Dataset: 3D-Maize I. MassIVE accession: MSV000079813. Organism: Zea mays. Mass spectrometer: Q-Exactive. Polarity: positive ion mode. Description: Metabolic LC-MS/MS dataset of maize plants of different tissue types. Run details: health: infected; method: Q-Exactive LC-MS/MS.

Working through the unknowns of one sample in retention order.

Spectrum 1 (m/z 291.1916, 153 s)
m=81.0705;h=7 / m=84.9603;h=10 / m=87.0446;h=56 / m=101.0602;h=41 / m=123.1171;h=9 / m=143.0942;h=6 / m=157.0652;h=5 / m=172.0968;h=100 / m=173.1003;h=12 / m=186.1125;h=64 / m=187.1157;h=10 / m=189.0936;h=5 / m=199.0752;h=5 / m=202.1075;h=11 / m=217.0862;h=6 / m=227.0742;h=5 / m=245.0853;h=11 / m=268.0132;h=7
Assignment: Ranked ion formulas (unconfirmed): C13H27N2O5+, score 0.58. The first would be C13H26N2O5 as [M+H]+. If C13H27N2O5+: fragment formulas: 202.1075 C9H16NO4+, 186.1125 C9H16NO3+, 172.0968 C8H14NO3+, 157.0652 C11H9O+, 123.1171 C9H15+, 101.0602 C5H9O2+, 87.0446 C4H7O2+, 81.0705 C6H9+.

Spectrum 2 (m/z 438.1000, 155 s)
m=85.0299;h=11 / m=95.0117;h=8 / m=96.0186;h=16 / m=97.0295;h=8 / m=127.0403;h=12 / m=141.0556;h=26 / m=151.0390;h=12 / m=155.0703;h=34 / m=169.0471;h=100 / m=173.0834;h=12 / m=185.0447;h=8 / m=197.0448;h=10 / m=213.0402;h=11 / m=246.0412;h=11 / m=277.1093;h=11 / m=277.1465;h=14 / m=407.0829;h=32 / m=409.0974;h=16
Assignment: C17H21NNaO11+; most likely C17H21NO11 as [M+Na]+. No structure assigned. Another ion of the same compound would help confirm this. (p = 0.74).
Annotated peaks: 97.0295 C5H5O2+; 127.0403 C7H6NNa+•; 141.0556 C7H9O3+; 151.0390 C8H7O3+; 155.0703 C8H11O3+; 169.0471 C6H10NaO4+; 173.0834 C11H11NO+•; 185.0447 C8H9O5+; 197.0448 C9H9O5+; 213.0402 C9H9O6+; 407.0829 C16H18NNaO10+•; 409.0974 C16H20NNaO10+•

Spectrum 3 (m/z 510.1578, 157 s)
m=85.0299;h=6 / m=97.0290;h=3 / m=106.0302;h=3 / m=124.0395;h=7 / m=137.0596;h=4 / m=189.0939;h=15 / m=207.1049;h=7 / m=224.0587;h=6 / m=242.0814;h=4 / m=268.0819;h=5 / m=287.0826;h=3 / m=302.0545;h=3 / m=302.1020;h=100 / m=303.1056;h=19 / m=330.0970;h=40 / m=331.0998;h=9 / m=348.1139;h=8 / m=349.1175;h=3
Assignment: Ion formula probably C23H28NO12+. (p = 0.71).
Annotated peaks: 124.0395 C6H6NO2+; 137.0596 C8H9O2+; 268.0819 C12H14NO6+; 302.1020 C16H16NO5+; 330.0970 C17H16NO6+ loss of C6H12O6

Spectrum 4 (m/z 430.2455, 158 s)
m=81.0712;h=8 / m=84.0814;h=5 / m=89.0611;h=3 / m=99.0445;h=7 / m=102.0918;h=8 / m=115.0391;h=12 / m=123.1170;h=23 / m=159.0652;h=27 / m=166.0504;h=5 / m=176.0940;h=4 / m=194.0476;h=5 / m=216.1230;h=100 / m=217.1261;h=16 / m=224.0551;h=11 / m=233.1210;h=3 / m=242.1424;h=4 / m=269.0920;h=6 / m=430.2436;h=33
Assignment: [M+H]+ of C21H35NO8, probably COC(=O)CCC(=O)OCCN1C(C)(C)CC(OC(=O)CCC(=O)OC)CC1(C)C. Class: Carboxylic acids and derivatives. (p = 0.77).
Annotated peaks: 84.0814 C5H10N+ tetrahydropyridinium (piperidine type); 99.0445 C5H7O2+; 102.0918 C5H12NO+; 115.0391 C5H7O3+ from *C(=O)CCC(=O)OC; 123.1170 C9H15+; 159.0652 C7H11O4+ from *CCOC(=O)CCC(=O)OC; 166.0504 C8H8NO3+; 216.1230 C10H18NO4+; 224.0551 C10H10NO5+; 430.2436 C21H36NO8+ precursor
Ranked candidates for C21H35NO8 [M+H]+: COC(=O)CCC(=O)OCCN1C(C)(C)CC(OC(=O)CCC(=O)OC)CC1(C)C 77%; other 23%

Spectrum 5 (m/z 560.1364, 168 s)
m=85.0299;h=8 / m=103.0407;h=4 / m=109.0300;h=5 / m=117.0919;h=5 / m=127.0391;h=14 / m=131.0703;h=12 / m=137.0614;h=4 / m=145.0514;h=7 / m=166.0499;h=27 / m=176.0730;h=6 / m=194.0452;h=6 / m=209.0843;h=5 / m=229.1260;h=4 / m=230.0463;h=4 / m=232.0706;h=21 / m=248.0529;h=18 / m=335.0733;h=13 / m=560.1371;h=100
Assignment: Ion formula probably C24H27NNaO13+. A better scan would help confirm this. (p = 0.67).
Annotated peaks: 117.0919 C6H13O2+; 127.0391 C6H7O3+; 131.0703 C6H11O3+; 166.0499 C8H8NO3+; 194.0452 C9H8NO4+; 209.0843 C14H11NO+•; 232.0706 C11H13NaO4+•; 248.0529 C10H11NNaO5+; 335.0733 C14H16NaO8+; 560.1371 C24H27NNaO13+ precursor

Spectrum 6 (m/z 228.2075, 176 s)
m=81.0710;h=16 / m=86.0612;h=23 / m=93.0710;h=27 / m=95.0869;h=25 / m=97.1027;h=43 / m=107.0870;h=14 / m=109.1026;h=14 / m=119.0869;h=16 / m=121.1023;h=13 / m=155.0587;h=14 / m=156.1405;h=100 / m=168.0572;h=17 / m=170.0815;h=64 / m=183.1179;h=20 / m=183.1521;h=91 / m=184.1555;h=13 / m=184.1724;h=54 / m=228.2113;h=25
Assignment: Ion formula probably C12H26N3O+. A better scan would help confirm this.

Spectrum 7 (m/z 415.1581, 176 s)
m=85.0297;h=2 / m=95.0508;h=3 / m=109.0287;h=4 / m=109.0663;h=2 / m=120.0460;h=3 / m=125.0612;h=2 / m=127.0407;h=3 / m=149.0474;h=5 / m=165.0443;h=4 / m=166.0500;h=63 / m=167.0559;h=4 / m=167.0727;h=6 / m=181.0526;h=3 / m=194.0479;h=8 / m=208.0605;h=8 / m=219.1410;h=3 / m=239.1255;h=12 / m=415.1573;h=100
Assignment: Ion formula C17H28NaO10+; adduct and structure open. Another ion of the same compound would help confirm this.

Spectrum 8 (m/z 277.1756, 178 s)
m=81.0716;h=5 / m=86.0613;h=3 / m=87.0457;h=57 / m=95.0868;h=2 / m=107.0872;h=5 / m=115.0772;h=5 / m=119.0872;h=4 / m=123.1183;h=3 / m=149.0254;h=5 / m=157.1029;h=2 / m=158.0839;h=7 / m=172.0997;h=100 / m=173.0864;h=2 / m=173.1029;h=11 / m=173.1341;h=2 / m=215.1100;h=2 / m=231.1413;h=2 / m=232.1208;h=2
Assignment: Ion formula probably C12H25N2O5+. The call may need more than this one scan. (p = 0.71).
Annotated peaks: 172.0997 C11H12N2+•

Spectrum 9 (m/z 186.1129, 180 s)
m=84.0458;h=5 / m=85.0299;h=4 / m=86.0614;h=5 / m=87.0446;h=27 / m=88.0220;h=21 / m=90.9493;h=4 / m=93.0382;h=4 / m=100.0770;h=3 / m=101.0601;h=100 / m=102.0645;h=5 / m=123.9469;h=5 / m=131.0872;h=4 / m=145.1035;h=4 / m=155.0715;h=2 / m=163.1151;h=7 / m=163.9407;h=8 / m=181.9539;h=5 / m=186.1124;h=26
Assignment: Ion formula probably C9H16NO3+. (p = 0.78).
Annotated peaks: 87.0446 C4H7O2+ loss of C5H9NO; 101.0601 C5H9O2+ loss of C4H7NO; 186.1124 C9H16NO3+ precursor

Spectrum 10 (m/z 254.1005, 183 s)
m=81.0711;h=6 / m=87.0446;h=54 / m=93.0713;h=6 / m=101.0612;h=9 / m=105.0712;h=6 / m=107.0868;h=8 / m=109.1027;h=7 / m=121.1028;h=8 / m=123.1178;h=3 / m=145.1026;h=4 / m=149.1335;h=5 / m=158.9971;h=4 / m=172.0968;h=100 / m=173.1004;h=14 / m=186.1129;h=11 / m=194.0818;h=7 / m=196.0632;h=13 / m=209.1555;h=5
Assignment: C10H17NNaO5+; most likely C10H17NO5 as [M+Na]+. No structure assigned. Class: Carboxylic acids and derivatives. Another ion of the same compound would help confirm this. (p = 0.87).
Annotated peaks: 87.0446 C4H7O2+ loss of C6H10NNaO3; 172.0968 C8H14NO3+ loss of C2H3NaO2; 186.1129 C9H16NO3+ loss of CHNaO2; 194.0818 C10H12NO3+ loss of H5NaO2

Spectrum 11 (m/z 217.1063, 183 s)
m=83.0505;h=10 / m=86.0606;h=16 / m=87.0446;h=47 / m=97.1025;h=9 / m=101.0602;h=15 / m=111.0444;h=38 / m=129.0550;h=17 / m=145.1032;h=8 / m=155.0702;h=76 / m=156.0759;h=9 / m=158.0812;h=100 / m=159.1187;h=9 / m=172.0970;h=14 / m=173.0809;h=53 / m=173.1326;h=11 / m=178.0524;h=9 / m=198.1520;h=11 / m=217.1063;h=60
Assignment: Ion formula probably C10H17O5+. May be an in-source fragment. (p = 0.87).
Annotated peaks: 87.0446 C4H7O2+ loss of C6H10O3; 101.0602 C5H9O2+ loss of C5H8O3; 111.0444 C6H7O2+ loss of C4H10O3; 129.0550 C6H9O3+ loss of C4H8O2; 155.0702 C8H11O3+ loss of C2H6O2; 173.0809 C8H13O4+ loss of C2H4O; 217.1063 C10H17O5+ precursor

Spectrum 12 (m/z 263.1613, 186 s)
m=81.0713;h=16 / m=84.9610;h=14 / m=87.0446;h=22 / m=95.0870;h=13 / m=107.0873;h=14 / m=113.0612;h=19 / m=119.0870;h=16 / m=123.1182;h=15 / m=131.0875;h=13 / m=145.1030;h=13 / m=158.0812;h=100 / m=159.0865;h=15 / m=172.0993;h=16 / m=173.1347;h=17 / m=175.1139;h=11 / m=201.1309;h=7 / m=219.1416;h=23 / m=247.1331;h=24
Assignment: Ion formula probably C11H23N2O5+. A better scan would help confirm this.

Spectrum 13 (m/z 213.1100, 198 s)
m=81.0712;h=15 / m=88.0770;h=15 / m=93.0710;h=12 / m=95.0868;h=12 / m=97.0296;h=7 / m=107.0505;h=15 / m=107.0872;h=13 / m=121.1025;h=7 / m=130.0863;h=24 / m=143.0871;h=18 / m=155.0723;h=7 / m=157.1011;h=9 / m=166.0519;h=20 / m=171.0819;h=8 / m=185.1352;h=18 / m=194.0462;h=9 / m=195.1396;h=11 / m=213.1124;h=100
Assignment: No confident match or formula.

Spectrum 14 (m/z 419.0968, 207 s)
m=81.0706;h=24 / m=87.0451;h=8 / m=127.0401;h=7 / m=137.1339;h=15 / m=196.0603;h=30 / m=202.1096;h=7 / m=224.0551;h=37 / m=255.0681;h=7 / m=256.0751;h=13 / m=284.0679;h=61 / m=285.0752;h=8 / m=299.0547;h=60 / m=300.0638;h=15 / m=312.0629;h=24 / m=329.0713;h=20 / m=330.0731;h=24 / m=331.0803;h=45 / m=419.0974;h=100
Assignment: Ion formula C20H19O10+; adduct and structure open. A better scan would help confirm this. (p = 0.93).
Annotated peaks: 81.0706 C6H9+; 87.0451 C4H7O2+; 127.0401 C6H7O3+; 284.0679 C16H12O5+•; 285.0752 C16H13O5+ loss of C4H6O5; 299.0547 C16H11O6+ loss of C4H8O4; 300.0638 C16H12O6+•; 312.0629 C17H12O6+•; 330.0731 C17H14O7+•; 419.0974 C20H19O10+ precursor

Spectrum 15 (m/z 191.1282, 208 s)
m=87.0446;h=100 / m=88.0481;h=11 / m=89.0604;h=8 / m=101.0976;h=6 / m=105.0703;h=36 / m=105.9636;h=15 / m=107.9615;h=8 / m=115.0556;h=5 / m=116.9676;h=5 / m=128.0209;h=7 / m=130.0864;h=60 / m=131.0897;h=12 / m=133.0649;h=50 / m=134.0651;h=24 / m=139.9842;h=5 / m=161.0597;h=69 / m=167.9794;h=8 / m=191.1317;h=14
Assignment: C9H19O4+; most likely C9H18O4 as [M+H]+. No structure assigned. Some main peaks are unassigned, so the spectrum may be mixed.

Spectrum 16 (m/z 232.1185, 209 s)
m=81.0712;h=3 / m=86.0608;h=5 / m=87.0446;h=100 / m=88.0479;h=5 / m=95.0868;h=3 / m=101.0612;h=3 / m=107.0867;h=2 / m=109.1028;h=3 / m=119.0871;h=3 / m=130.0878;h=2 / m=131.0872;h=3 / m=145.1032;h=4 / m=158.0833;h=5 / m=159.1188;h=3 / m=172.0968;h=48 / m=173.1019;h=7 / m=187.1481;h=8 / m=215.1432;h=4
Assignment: Ion formula probably C10H18NO5+. Another ion of the same compound would help confirm this. (p = 0.61).
Annotated peaks: 86.0608 C4H8NO+ loss of C6H10O4; 87.0446 C4H7O2+ loss of C6H11NO3; 172.0968 C8H14NO3+ loss of C2H4O2

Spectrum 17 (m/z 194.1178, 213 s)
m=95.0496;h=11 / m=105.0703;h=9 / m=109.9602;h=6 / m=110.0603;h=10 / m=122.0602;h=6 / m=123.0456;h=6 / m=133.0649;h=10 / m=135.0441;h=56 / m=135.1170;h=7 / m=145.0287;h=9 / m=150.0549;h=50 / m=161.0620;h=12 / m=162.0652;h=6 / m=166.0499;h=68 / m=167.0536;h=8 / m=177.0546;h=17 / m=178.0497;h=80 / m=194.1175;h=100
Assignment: Ion formula probably C11H16NO2+.

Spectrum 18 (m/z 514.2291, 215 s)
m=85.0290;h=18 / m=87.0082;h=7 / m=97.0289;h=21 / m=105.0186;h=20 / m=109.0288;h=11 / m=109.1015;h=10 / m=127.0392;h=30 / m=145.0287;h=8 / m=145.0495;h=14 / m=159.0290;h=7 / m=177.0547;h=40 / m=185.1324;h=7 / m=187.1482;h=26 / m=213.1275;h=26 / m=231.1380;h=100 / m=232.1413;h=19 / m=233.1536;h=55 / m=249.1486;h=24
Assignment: C24H36NO11+; most likely C24H32O11 as [M+NH4]+. No structure assigned. (p = 0.81).
Annotated peaks: 85.0290 C4H5O2+; 87.0082 C3H3O3+; 97.0289 C5H5O2+; 105.0186 C3H5O4+; 109.0288 C6H5O2+; 109.1015 C8H13+; 127.0392 C6H7O3+; 145.0287 C9H5O2+; 145.0495 C6H9O4+; 159.0290 C6H7O5+; 177.0547 C10H9O3+; 185.1324 C14H17+; 187.1482 C14H19+; 213.1275 C15H17O+; 231.1380 C15H19O2+; 233.1536 C15H21O2+; 249.1486 C15H21O3+

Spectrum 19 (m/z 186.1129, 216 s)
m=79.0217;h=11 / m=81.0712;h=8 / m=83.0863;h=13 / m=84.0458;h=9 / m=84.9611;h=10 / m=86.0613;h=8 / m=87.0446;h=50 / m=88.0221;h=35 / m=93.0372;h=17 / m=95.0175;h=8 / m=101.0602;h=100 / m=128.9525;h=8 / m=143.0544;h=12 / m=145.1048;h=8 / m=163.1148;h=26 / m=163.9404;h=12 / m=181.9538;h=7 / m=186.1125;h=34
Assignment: Ion formula probably C9H16NO3+. (p = 0.78).
Annotated peaks: 83.0863 C6H11+ loss of C3H5NO3; 87.0446 C4H7O2+ loss of C5H9NO; 101.0602 C5H9O2+ loss of C4H7NO; 186.1125 C9H16NO3+ precursor

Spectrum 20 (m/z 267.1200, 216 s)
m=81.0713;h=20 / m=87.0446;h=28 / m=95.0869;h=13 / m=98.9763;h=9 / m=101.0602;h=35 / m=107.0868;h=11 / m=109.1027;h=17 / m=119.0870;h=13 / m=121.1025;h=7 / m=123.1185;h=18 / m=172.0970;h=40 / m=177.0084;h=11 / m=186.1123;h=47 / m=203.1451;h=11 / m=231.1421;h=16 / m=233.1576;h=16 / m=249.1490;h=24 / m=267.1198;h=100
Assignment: Ion formula probably C12H20NaO5+. The call may need more than this one scan.

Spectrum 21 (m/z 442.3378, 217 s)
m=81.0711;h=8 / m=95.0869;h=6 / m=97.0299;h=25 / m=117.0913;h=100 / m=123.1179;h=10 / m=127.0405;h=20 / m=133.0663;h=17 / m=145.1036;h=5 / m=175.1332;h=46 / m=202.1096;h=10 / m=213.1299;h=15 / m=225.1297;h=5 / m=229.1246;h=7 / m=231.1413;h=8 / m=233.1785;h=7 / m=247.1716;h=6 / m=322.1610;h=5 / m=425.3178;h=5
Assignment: Ion formula probably C21H48NO8+. Class: Organooxygen compounds. (p = 0.59).
Annotated peaks: 117.0913 C6H13O2+; 123.1179 C9H15+; 175.1332 C9H19O3+
Ranked candidates for C21H44O8 [M+NH4]+: PPG (7), CC(O)COC(C)COC(C)COC(C)COC(C)COC(C)COC(C)CO 43%; other 57%

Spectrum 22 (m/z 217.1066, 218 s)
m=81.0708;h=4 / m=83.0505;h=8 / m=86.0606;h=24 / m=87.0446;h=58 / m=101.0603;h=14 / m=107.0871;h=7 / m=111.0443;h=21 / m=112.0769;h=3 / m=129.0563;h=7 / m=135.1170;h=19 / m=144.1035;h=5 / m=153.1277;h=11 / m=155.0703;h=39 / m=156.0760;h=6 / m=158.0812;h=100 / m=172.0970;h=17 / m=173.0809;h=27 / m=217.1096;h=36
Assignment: Ion formula probably C9H14N4NaO+. The call may need more than this one scan.

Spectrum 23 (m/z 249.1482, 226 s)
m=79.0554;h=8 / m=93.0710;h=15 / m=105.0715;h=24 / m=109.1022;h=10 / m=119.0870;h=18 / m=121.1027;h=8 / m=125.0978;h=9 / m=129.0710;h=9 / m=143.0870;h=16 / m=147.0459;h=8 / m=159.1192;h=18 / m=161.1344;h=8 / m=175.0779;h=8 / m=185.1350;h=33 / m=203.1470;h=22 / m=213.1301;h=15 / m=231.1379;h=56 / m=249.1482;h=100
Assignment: Ion formula C15H21O3+; adduct and structure open. A better scan would help confirm this.

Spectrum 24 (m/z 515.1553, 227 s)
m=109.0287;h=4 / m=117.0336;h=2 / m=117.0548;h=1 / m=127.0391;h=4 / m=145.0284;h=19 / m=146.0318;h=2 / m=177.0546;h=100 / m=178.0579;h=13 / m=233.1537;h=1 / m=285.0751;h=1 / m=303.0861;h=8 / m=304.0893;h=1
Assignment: C26H27O11+; most likely C26H26O11 as [M+H]+. No structure assigned. Class: Cinnamic acids and derivatives. (p = 0.71).
Annotated peaks: 127.0391 C6H7O3+; 145.0284 C9H5O2+; 177.0546 C10H9O3+; 303.0861 C16H15O6+
Ranked candidates for C26H28O12 [M+H-H2O]+: COc1cc(C=CC(=O)OC2C(O)C(O)C(O)C(OC(=O)C=Cc3ccc(O)c(OC)c3)C2O)ccc1O 9%; COc1cc(C=CC(=O)OC2C(O)C(O)C(OC(=O)C=Cc3ccc(O)c(OC)c3)C(O)C2O)ccc1O 6%; other 85%

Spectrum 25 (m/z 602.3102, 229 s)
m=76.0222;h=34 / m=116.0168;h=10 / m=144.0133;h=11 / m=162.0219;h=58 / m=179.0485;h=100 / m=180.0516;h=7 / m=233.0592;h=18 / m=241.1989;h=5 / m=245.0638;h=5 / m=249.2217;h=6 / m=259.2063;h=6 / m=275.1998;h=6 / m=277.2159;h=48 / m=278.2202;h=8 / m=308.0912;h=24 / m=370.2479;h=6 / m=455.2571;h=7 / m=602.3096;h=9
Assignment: Ion formula probably C28H48N3O9S+. (p = 0.58).
Annotated peaks: 76.0222 C2H6NS+; 116.0168 C4H6NOS+; 144.0133 CH6NO7+; 162.0219 C5H8NO3S+; 241.1989 C15H29S+; 245.0638 C14H13O2S+; 249.2217 C17H29O+; 259.2063 C18H27O+; 277.2159 C18H29O2+; 455.2571 C23H39N2O5S+ loss of C5H9NO4; 602.3096 C28H48N3O9S+ precursor
